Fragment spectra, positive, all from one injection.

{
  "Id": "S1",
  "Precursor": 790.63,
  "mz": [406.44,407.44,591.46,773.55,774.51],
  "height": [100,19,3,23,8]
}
Best ion formula, uncertain: C44H89NO8P+. (p = 0.89). Eluted at 27.2 min.

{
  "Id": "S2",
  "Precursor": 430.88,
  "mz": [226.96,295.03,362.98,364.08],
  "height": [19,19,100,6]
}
Likely inorganic or metal-containing ion. (p = 0.65). Eluted at 30.0 min.

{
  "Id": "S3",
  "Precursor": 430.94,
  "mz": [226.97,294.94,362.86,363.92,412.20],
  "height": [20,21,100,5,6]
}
Likely inorganic or metal-containing ion. (p = 0.65). Eluted at 30.1 min.

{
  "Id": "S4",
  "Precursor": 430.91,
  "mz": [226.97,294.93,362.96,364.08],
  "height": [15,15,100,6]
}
Likely inorganic or metal-containing ion. (p = 0.65). Eluted at 30.3 min.

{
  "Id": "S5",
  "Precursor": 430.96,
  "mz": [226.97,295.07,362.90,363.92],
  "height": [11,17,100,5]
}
Likely inorganic or metal-containing ion. (p = 0.65). Eluted at 35.3 min.

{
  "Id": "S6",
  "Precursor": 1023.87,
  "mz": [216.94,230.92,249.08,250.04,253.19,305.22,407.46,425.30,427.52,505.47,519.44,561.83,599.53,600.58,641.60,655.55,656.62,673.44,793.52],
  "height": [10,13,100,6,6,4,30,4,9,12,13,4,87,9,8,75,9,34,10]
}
Best ion formula, uncertain: C69H115O5+. (p = 0.57). Eluted at 35.9 min.

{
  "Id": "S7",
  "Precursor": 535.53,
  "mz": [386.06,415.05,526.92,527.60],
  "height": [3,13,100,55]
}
Likely inorganic or metal-containing ion. (p = 0.65). Eluted at 36.4 min.

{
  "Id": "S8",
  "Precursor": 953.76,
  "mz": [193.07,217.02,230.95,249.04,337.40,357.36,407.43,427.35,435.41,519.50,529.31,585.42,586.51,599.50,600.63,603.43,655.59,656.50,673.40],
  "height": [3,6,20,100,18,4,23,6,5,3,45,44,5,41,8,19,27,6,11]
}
Best ion formula, uncertain: C61H102NaO6+. Eluted at 36.9 min.

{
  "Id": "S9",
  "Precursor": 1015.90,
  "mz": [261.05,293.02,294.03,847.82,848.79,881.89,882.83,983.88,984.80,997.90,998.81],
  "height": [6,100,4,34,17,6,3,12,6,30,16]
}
Best ion formula, uncertain: C68H119O5+. Eluted at 37.0 min.

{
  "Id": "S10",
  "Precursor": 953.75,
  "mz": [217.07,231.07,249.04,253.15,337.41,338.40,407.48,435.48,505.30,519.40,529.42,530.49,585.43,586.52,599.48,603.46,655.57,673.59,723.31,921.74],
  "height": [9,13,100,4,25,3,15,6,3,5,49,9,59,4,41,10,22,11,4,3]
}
Best ion formula, uncertain: C61H102NaO6+. Eluted at 37.9 min.

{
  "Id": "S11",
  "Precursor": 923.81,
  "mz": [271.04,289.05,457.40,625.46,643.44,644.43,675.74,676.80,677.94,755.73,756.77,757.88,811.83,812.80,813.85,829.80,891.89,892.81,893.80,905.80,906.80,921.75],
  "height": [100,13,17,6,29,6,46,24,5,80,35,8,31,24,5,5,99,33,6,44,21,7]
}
Best ion formula, uncertain: C60H107O6+. Eluted at 40.0 min.

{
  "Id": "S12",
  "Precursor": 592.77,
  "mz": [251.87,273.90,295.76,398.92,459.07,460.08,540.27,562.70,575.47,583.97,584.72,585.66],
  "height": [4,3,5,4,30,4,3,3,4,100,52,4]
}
Likely inorganic or metal-containing ion. (p = 0.65). Eluted at 41.6 min.

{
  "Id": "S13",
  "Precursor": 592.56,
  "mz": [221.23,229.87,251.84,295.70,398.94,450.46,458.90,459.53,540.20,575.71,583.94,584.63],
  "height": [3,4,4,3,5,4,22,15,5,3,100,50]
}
Likely inorganic or metal-containing ion. (p = 0.65). Eluted at 41.8 min.

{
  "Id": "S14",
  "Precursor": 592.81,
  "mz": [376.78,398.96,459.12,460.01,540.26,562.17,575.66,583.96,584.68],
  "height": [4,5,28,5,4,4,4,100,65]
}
Likely inorganic or metal-containing ion. (p = 0.65). Eluted at 42.0 min.

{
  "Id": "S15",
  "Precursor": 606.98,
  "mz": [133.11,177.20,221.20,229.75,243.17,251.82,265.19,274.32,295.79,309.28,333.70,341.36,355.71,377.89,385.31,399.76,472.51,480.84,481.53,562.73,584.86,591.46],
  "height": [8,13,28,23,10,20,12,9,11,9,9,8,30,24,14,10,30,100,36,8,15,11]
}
Likely inorganic or metal-containing ion. (p = 0.65). Eluted at 43.7 min.

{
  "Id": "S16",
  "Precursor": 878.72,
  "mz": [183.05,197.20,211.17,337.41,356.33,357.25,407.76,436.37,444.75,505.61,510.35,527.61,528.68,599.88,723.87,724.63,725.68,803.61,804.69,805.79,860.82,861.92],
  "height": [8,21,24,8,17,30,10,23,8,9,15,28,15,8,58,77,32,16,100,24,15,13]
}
Best ion formula, uncertain: C56H96NO6+. (p = 0.80). Eluted at 43.9 min.

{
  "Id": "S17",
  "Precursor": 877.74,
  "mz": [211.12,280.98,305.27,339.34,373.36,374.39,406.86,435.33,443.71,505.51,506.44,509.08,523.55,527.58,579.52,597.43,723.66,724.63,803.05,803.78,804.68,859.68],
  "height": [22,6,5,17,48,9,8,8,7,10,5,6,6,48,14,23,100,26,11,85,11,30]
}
Tentatively the lipid PC 41:0 (C49H98NO8P, [M+NH4]+). (p = 0.57). Eluted at 43.9 min.

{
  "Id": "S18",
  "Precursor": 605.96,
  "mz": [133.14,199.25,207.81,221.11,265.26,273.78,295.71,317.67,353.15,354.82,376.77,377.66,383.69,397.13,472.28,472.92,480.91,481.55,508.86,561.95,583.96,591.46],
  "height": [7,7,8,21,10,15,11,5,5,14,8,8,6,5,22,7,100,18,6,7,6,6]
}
Likely inorganic or metal-containing ion. (p = 0.65). Eluted at 44.1 min.

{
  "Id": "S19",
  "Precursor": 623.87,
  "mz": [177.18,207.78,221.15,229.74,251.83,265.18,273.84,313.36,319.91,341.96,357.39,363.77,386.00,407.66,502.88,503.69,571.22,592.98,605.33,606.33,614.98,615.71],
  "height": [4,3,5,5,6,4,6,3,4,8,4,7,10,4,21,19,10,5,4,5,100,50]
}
Likely inorganic or metal-containing ion. (p = 0.65). Eluted at 46.5 min.

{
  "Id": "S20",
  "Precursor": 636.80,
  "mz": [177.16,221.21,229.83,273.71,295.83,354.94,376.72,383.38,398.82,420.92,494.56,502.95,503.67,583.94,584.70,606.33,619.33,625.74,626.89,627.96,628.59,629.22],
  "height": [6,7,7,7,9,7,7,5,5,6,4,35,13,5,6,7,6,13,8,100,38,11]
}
Likely inorganic or metal-containing ion. (p = 0.65). Eluted at 46.7 min.

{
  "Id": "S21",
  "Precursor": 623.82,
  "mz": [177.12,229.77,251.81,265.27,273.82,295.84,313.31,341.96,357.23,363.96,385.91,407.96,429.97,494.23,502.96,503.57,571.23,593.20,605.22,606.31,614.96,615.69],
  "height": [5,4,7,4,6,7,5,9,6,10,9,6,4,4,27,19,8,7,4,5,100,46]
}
Likely inorganic or metal-containing ion. (p = 0.65). Eluted at 46.7 min.

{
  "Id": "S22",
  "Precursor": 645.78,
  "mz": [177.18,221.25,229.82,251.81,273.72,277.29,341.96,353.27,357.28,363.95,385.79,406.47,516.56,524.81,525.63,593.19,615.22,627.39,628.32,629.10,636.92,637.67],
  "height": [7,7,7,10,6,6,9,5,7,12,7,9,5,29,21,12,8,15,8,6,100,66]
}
Likely inorganic or metal-containing ion. (p = 0.65). Eluted at 48.2 min.

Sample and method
Organism or sample type: Natrarchaeobius chitinivorans
MS platform: LTQ XL
Study design: Intact polar lipids of halo(alkali)philic archaea from hypersaline lakes were profiled, one run per strain. The design is a survey of lipid composition across species, with no experimental treatment.
Sample: setting: hypersaline lake isolate; material: archaeal biomass lipid extract
Study: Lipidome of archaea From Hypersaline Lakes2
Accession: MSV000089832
